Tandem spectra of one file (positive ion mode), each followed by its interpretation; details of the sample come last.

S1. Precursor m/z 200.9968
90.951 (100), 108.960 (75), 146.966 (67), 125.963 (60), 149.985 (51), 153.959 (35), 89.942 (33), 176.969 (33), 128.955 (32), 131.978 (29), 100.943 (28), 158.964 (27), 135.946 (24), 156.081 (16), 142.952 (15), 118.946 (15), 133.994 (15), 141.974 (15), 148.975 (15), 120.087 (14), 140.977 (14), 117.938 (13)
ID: Precursor loses 3 H2O to 146.966, C2H4O2 to 140.977. RT = 7.4 min

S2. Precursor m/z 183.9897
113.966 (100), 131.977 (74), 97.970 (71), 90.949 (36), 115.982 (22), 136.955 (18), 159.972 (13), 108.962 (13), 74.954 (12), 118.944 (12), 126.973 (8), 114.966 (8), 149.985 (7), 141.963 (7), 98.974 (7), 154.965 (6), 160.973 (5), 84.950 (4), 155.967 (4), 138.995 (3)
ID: Likely inorganic or metal-containing ion. Estimated probability 0.80. RT = 7.3 min

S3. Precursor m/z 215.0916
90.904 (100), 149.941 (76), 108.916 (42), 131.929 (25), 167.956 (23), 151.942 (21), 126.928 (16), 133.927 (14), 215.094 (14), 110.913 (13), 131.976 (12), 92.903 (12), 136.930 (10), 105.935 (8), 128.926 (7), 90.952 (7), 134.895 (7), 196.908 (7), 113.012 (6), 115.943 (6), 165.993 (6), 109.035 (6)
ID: Likely inorganic or metal-containing ion. Estimated probability 0.80. RT = 7.5 min

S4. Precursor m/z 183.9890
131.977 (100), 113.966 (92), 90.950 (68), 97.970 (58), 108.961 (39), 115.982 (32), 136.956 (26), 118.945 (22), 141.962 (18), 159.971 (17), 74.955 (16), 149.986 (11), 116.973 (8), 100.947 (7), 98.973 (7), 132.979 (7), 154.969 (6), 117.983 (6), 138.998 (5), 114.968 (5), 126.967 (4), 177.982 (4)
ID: Likely inorganic or metal-containing ion. Estimated probability 0.80. RT = 7.3 min

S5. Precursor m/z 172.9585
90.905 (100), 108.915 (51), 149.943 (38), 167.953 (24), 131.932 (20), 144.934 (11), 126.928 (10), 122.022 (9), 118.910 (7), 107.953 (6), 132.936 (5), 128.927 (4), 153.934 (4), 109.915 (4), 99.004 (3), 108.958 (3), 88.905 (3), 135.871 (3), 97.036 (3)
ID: Likely inorganic or metal-containing ion. Estimated probability 0.80. RT = 7.4 min

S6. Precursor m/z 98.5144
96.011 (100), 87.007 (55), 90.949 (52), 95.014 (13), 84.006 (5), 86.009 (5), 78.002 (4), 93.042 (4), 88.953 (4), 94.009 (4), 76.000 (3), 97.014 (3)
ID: Unassigned. RT = 7.5 min

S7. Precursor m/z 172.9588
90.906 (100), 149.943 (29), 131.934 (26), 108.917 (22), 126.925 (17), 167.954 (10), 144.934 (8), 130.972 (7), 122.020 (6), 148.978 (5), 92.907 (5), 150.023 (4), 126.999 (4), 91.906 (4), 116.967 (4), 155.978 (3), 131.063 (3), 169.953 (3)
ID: Likely inorganic or metal-containing ion. Estimated probability 0.80. RT = 7.3 min

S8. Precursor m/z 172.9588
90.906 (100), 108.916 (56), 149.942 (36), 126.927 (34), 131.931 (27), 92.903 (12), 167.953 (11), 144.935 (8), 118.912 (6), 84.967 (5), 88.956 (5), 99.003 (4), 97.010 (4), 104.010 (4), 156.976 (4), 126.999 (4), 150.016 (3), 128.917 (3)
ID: Likely inorganic or metal-containing ion. Estimated probability 0.80. RT = 7.4 min

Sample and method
Listed for the study as a whole: Mus musculus, Trypanosoma cruzi
Instrument: maXis
Study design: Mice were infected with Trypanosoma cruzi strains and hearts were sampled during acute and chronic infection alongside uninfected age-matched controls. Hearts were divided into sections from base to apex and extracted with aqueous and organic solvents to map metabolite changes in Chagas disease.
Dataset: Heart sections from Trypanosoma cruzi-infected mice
